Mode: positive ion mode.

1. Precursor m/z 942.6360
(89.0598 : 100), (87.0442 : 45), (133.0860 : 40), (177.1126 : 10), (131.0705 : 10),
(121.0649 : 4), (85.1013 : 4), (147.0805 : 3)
[M+NH4]+ of C47H88O17; a weak lead is CCCCCCCCCc1ccc(OCCOCCOCCOCCOCCOCCOCCOCCOCCOCCOCCOCCOCCOCCOCCOCCO)cc1 or something close to it. Confidence 0.52. tR 5.8 min.
Candidates for C47H88O17 [M+NH4]+, with the chance of each: CCCCCCCCCc1ccc(OCCOCCOCCOCCOCCOCCOCCOCCOCCOCCOCCOCCOCCOCCOCCOCCO)cc1: 0.37; CCCCCCC(C)(C)c1ccc(OCCOCCOCCOCCOCCOCCOCCOCCOCCOCCOCCOCCOCCOCCOCCOCCO)cc1: 0.07; CCCCCC(C)(CC)c1ccc(OCCOCCOCCOCCOCCOCCOCCOCCOCCOCCOCCOCCOCCOCCOCCOCCO)cc1: 0.06; CCCC(C)(CC(C)C)c1ccc(OCCOCCOCCOCCOCCOCCOCCOCCOCCOCCOCCOCCOCCOCCOCCOCCO)cc1: 0.06; something else: 0.44

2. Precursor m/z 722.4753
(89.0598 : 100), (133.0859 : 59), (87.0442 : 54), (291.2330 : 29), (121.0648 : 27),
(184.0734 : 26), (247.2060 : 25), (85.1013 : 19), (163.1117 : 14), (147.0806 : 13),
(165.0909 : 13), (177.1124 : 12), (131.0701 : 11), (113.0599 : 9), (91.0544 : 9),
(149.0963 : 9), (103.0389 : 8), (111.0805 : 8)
By mass alone: 133.0859 C6H13O3+, 121.0648 C8H9O+, 89.0598 C4H9O2+, 87.0442 C4H7O2+, 85.1013 C6H13+. Possible markers: 133.0859 (polyethylene glycol unit), 89.0598 (polyethylene glycol unit). Tentative formulas, best first: C40H69NO8P+, score 0.72. Top candidate: [M+H]+ of C40H68NO8P. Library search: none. tR 6.0 min.

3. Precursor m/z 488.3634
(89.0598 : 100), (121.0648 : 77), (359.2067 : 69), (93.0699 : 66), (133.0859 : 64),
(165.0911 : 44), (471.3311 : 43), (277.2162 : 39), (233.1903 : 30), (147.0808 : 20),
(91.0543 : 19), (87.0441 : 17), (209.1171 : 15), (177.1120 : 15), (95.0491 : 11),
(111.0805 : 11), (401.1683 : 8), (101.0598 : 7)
By mass alone: 133.0859 C6H13O3+, 121.0648 C8H9O+, 93.0699 C7H9+, 91.0543 C7H7+, 89.0598 C4H9O2+. Possible markers: 133.0859 (polyethylene glycol unit), 91.0543 (benzyl or tropylium), 89.0598 (polyethylene glycol unit). Formula: undetermined. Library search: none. tR 6.0 min.

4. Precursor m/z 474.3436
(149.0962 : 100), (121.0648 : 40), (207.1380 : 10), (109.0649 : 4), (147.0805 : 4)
By mass alone: 149.0962 C10H13O+, 121.0648 C8H9O+. Tentative formulas, best first: C25H48NO7+, score 0.60. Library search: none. tR 5.9 min.

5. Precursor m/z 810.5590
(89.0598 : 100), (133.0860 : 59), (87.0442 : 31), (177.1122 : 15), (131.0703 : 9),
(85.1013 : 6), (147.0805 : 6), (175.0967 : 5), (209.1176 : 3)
[M+NH4]+ of C41H76O14; a weak lead is CCCCCCCCCc1ccc(OCCOCCOCCOCCOCCOCCOCCOCCOCCOCCOCCOCCOCCO)cc1 or something close to it. Confidence 0.52. tR 5.8 min.
Candidates for C41H76O14 [M+NH4]+, with the chance of each: CCCCCCCCCc1ccc(OCCOCCOCCOCCOCCOCCOCCOCCOCCOCCOCCOCCOCCO)cc1: 0.23; CCCCCCC(C)(C)c1ccc(OCCOCCOCCOCCOCCOCCOCCOCCOCCOCCOCCOCCOCCO)cc1: 0.05; CCC(C)CCC(CC)c1ccc(OCCOCCOCCOCCOCCOCCOCCOCCOCCOCCOCCOCCOCCO)cc1: 0.05; CCCCCC(C)(CC)c1ccc(OCCOCCOCCOCCOCCOCCOCCOCCOCCOCCOCCOCCOCCO)cc1: 0.03; something else: 0.64

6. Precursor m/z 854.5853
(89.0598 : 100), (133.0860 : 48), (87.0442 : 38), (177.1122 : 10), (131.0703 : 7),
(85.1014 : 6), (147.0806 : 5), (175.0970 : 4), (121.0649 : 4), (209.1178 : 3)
[M+NH4]+ of C43H80O15; a weak lead is CCCCCCCCCc1ccc(OCCOCCOCCOCCOCCOCCOCCOCCOCCOCCOCCOCCOCCOCCO)cc1 or something close to it. Confidence 0.52. tR 5.8 min.
Candidates for C43H80O15 [M+NH4]+, with the chance of each: CCCCCCCCCc1ccc(OCCOCCOCCOCCOCCOCCOCCOCCOCCOCCOCCOCCOCCOCCO)cc1: 0.33; CCC(C)CCC(CC)c1ccc(OCCOCCOCCOCCOCCOCCOCCOCCOCCOCCOCCOCCOCCOCCO)cc1: 0.06; CCCCCCC(C)(C)c1ccc(OCCOCCOCCOCCOCCOCCOCCOCCOCCOCCOCCOCCOCCOCCO)cc1: 0.04; something else: 0.57

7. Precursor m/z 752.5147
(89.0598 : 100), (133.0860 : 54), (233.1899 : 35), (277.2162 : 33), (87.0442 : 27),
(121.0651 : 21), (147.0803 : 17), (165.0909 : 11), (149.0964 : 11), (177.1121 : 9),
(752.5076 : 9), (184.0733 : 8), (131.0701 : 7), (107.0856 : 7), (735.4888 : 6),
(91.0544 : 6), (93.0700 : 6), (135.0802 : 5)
[M+NH4]+ of C38H70O13; best candidate, uncertain: CC(C)(C)CC(C)(C)c1ccc(OCCOCCOCCOCCOCCOCCOCCOCCOCCOCCOCCOCCO)cc1. Class: Benzene and substituted derivatives. Confidence 0.58. tR 6.0 min.
Candidates for C38H70O13 [M+NH4]+, with the chance of each: CC(C)(C)CC(C)(C)c1ccc(OCCOCCOCCOCCOCCOCCOCCOCCOCCOCCOCCOCCO)cc1: 0.58; CCCCCCCCc1ccc(OCCOCCOCCOCCOCCOCCOCCOCCOCCOCCOCCOCCO)cc1: 0.08; something else: 0.34

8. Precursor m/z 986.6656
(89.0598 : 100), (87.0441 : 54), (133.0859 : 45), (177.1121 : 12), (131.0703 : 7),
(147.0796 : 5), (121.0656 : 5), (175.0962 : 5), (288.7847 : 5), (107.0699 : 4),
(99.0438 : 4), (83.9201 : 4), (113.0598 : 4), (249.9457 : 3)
Best ion formula, uncertain: C49H96NO18+. Confidence 0.70. tR 5.8 min.
Candidates for C49H92O18 [M+NH4]+, with the chance of each: CCCCCCCCCc1ccc(OCCOCCOCCOCCOCCOCCOCCOCCOCCOCCOCCOCCOCCOCCOCCOCCOCCO)cc1: 0.41; something else: 0.59

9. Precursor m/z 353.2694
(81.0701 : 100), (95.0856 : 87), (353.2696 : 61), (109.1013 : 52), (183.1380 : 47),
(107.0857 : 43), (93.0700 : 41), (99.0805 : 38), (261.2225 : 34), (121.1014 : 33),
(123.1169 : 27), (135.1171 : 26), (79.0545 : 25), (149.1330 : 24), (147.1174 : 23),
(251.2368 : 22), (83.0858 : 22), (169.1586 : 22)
A weak lead: MG 18:2;O, C21H38O5, [M+H-H2O]+. Confidence 0.55. tR 6.0 min.

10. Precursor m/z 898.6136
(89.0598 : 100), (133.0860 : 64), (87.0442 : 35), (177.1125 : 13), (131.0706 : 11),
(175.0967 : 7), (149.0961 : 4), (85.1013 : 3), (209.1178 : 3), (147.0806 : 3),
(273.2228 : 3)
Ion C45H88NO16+, likely [M+NH4]+ of C45H84O16; structure open. Confidence 0.84. tR 5.8 min.
Candidates for C45H84O16 [M+NH4]+, with the chance of each: CCCCCCCCCc1ccc(OCCOCCOCCOCCOCCOCCOCCOCCOCCOCCOCCOCCOCCOCCOCCO)cc1: 0.44; CCCCCCC(C)(C)c1ccc(OCCOCCOCCOCCOCCOCCOCCOCCOCCOCCOCCOCCOCCOCCOCCO)cc1: 0.07; CCC(C)CCC(CC)c1ccc(OCCOCCOCCOCCOCCOCCOCCOCCOCCOCCOCCOCCOCCOCCOCCO)cc1: 0.05; CCCCCCCCCc1ccccc1OCCOCCOCCOCCOCCOCCOCCOCCOCCOCCOCCOCCOCCOCCOCCO: 0.04; something else: 0.40

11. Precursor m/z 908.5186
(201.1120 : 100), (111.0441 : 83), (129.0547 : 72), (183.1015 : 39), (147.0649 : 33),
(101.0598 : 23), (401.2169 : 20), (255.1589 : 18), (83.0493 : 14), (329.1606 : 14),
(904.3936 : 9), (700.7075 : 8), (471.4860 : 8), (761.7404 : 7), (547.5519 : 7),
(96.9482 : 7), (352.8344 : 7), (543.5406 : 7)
Ion C44H78NO18+, likely [M+NH4]+ of C44H74O18; structure open. Confidence 0.74. tR 5.7 min.

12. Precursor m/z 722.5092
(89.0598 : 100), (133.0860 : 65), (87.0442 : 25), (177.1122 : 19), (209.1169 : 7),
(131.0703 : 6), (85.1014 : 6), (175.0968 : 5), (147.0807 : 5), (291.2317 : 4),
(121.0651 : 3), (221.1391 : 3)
[M+NH4]+ of C37H68O12; a weak lead is CCCCCCCCCc1ccc(OCCOCCOCCOCCOCCOCCOCCOCCOCCOCCOCCO)cc1 or something close to it. Class: Phenol ethers. Confidence 0.52. tR 5.9 min.
Candidates for C37H68O12 [M+NH4]+, with the chance of each: CCCCCCCCCc1ccc(OCCOCCOCCOCCOCCOCCOCCOCCOCCOCCOCCO)cc1: 0.37; CCCCCCC(C)(C)c1ccc(OCCOCCOCCOCCOCCOCCOCCOCCOCCOCCOCCO)cc1: 0.11; CCC(C)CCC(CC)c1ccc(OCCOCCOCCOCCOCCOCCOCCOCCOCCOCCOCCO)cc1: 0.06; something else: 0.46

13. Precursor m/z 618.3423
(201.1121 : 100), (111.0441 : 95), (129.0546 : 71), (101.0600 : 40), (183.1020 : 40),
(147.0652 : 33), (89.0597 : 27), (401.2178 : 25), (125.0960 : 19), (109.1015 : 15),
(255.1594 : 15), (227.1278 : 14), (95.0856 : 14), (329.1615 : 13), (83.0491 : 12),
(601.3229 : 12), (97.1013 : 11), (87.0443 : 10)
By mass alone: 129.0546 C6H9O3+, 125.0960 C8H13O+, 111.0441 C6H7O2+, 101.0600 C5H9O2+, 89.0597 C4H9O2+. Possible markers: 89.0597 (polyethylene glycol unit). Tentative formulas, best first: C37H48NO7+, score 0.45; C30H53NO10P+, score 0.12. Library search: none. tR 5.9 min.

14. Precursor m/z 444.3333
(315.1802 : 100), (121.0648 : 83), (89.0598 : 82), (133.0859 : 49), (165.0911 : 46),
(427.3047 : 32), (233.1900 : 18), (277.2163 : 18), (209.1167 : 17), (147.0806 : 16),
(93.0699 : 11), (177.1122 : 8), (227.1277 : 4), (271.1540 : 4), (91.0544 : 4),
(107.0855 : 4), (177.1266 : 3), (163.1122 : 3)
[M+NH4]+ of C24H42O6, probably CC(C)(C)CC(C)(C)c1ccc(OCCOCCOCCOCCOCCO)cc1. Class: Benzene and substituted derivatives. Confidence 0.76. tR 6.0 min.
Candidates for C24H42O6 [M+NH4]+, with the chance of each: CC(C)(C)CC(C)(C)c1ccc(OCCOCCOCCOCCOCCO)cc1: 0.76; something else: 0.24

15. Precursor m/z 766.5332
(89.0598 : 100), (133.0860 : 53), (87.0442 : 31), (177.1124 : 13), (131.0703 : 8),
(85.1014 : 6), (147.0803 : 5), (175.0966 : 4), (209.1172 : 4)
[M+NH4]+ of C39H72O13; best candidate, uncertain: CCCCCCCCCc1ccc(OCCOCCOCCOCCOCCOCCOCCOCCOCCOCCOCCOCCO)cc1. Confidence 0.54. tR 5.8 min.
Candidates for C39H72O13 [M+NH4]+, with the chance of each: CCCCCCCCCc1ccc(OCCOCCOCCOCCOCCOCCOCCOCCOCCOCCOCCOCCO)cc1: 0.54; something else: 0.46

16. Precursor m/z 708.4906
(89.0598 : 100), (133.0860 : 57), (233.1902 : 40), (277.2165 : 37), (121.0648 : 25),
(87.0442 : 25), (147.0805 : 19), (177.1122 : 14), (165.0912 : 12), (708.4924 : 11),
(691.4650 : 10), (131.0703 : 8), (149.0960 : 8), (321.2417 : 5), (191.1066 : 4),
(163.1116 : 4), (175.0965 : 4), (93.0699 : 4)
Losses from the precursor: NH3 to 691.4650. [M+NH4]+ of C36H66O12; best candidate, uncertain: Octoxynol-11, CC(C)(C)CC(C)(C)c1ccc(OCCOCCOCCOCCOCCOCCOCCOCCOCCOCCOCCO)cc1. Confidence 0.58. tR 6.0 min.
Candidates for C36H66O12 [M+NH4]+, with the chance of each: Octoxynol-11, CC(C)(C)CC(C)(C)c1ccc(OCCOCCOCCOCCOCCOCCOCCOCCOCCOCCOCCO)cc1: 0.58; CCCCCCCCc1ccc(OCCOCCOCCOCCOCCOCCOCCOCCOCCOCCOCCO)cc1: 0.08; something else: 0.34

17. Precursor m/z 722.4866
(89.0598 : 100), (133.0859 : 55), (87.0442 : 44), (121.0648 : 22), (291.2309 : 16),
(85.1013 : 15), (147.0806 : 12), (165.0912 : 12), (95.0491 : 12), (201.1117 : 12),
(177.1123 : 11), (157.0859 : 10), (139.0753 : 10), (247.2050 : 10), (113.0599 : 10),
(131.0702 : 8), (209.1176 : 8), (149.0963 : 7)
By mass alone: 133.0859 C6H13O3+, 121.0648 C8H9O+, 89.0598 C4H9O2+, 87.0442 C4H7O2+, 85.1013 C6H13+. Possible markers: 133.0859 (polyethylene glycol unit), 89.0598 (polyethylene glycol unit). Tentative formulas, best first: C40H68NO10+, score 0.15. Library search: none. tR 5.9 min.

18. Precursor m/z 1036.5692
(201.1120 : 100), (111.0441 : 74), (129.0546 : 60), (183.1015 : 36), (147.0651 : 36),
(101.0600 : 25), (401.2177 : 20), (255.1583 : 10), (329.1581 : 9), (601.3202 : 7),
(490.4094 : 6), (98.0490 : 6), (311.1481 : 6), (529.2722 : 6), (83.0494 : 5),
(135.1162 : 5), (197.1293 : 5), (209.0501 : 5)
Ion C50H86NO21+, likely [M+NH4]+ of C50H82O21; structure open. Confidence 0.80. tR 6.0 min.

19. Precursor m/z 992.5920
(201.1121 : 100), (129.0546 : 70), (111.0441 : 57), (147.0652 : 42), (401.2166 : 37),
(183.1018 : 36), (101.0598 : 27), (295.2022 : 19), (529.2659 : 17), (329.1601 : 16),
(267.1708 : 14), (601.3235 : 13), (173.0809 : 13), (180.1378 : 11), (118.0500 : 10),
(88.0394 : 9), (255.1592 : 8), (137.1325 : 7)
By mass alone: 129.0546 C6H9O3+, 118.0500 C4H8NO3+, 111.0441 C6H7O2+, 101.0598 C5H9O2+, 88.0394 C3H6NO2+. Formula: undetermined. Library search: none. tR 5.7 min.

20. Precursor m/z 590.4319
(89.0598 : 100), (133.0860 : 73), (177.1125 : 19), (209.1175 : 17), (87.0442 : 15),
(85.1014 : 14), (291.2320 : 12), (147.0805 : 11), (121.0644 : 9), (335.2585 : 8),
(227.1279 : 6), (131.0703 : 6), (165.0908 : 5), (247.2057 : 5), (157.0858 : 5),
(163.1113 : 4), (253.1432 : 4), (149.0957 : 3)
By mass alone: 133.0860 C6H13O3+, 131.0703 C6H11O3+, 89.0598 C4H9O2+, 87.0442 C4H7O2+, 85.1014 C6H13+. Possible markers: 133.0860 (polyethylene glycol unit), 89.0598 (polyethylene glycol unit). Formula: undetermined. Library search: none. tR 5.9 min.

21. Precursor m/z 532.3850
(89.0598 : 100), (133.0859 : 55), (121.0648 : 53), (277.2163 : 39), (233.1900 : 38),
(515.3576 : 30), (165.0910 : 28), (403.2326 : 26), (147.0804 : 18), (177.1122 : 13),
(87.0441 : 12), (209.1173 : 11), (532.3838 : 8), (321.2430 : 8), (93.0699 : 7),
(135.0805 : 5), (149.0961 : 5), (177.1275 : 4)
Losses from the precursor: NH3 to 515.3576. [M+NH4]+ of C28H50O8, probably CC(C)(C)CC(C)(C)c1ccc(OCCOCCOCCOCCOCCOCCOCCO)cc1. Class: Benzene and substituted derivatives. Confidence 0.74. tR 6.0 min.
Candidates for C28H50O8 [M+NH4]+, with the chance of each: CC(C)(C)CC(C)(C)c1ccc(OCCOCCOCCOCCOCCOCCOCCO)cc1: 0.74; something else: 0.26

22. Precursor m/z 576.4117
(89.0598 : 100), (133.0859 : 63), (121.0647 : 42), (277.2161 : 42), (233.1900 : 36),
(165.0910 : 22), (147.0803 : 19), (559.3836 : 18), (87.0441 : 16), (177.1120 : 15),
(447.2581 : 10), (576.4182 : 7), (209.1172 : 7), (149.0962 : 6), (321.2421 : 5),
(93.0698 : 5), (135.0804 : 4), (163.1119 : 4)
Losses from the precursor: NH3 to 559.3836. [M+NH4]+ of C30H54O9; best candidate, uncertain: Anapoe-X-114, CC(C)(C)CC(C)(C)c1ccc(OCCOCCOCCOCCOCCOCCOCCOCCO)cc1. Confidence 0.53. tR 6.0 min.
Candidates for C30H54O9 [M+NH4]+, with the chance of each: Anapoe-X-114, CC(C)(C)CC(C)(C)c1ccc(OCCOCCOCCOCCOCCOCCOCCOCCO)cc1: 0.53; CCCCCCCCc1ccc(OCCOCCOCCOCCOCCOCCOCCOCCO)cc1: 0.11; something else: 0.36

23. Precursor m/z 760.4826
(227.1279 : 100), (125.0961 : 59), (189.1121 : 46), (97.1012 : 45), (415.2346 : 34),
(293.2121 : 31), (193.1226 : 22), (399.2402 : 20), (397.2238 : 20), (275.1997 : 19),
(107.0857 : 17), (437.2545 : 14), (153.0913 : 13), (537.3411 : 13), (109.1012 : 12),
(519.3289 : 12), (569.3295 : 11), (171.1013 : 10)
Best ion formula, uncertain: C39H70NO13+. Confidence 0.88. tR 5.8 min.

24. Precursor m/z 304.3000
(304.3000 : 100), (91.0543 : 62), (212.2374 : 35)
[M]+ of C21H38N: Benzododecinium, CCCCCCCCCCCC[N+](C)(C)Cc1ccccc1, or an isomer much like it. Class: Benzene and substituted derivatives. Confidence 0.97. tR 5.8 min.
Candidates for C21H38N [M]+, with the chance of each: Benzododecinium, CCCCCCCCCCCC[N+](C)(C)Cc1ccccc1: 0.97; something else: 0.03

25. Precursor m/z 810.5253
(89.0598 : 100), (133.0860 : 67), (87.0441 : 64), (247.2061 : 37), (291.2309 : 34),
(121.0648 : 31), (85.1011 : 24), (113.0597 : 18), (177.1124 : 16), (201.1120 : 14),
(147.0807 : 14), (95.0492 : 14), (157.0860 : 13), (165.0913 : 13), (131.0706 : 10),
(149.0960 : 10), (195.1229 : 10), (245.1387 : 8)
Ion C40H76NO15+, likely [M+NH4]+ of C40H72O15; structure open. A better scan would help confirm this. Confidence 0.80. tR 6.0 min.
Candidates for C40H72O15 [M+NH4]+, with the chance of each: CCCCCCCCc1ccc(OCCOCCOCCOCCOCCOCCOCCOCCOCCOCCOCCOCCOCC(=O)O)cc1: 0.13; CC(C)(C)CC(C)(C)c1ccc(OCCOCCOCCOCCOCCOCCOCCOCCOCCOCCOCCOCCOCC(=O)O)cc1 (in silico): 0.12; something else: 0.75

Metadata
Organism listed for the study: Homo sapiens
Instrument: Q Exactive
Extract: ethanol
Material: surface swab
Setting: house
Project: Homechem LCMS data
